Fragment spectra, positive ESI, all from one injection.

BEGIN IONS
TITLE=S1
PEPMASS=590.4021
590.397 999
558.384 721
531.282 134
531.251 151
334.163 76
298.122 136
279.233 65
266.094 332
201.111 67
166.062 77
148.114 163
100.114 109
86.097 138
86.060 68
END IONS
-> Small ions: 86.097 C5H12N+, 86.060 C4H8NO+. Commonly read as 86.097 (leucine or isoleucine immonium), though other structures fit. No formula scored well. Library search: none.

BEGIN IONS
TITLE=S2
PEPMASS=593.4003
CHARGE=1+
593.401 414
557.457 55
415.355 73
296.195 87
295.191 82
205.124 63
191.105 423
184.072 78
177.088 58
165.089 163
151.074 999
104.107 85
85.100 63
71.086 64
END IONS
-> Small ions: 104.107 C5H14NO+, 85.100 C6H13+, 71.086 C5H11+. No formula scored well. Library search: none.

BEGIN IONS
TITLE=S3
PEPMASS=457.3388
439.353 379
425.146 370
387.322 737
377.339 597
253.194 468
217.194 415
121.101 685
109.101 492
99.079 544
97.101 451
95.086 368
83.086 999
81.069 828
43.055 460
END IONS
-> Small ions: 121.101 C9H13+, 109.101 C8H13+, 97.101 C7H13+, 95.086 C7H11+, 83.086 C6H11+, 81.069 C6H9+, 43.055 C3H7+. No formula scored well. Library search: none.

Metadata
Organism: Homo sapiens
Mass spectrometer: 6545 Q-TOF LC/MS
Study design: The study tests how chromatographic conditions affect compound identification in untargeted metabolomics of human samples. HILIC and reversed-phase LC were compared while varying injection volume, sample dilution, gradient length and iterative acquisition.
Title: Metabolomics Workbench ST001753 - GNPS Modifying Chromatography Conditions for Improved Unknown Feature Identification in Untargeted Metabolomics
Keywords: GNPS
Accession: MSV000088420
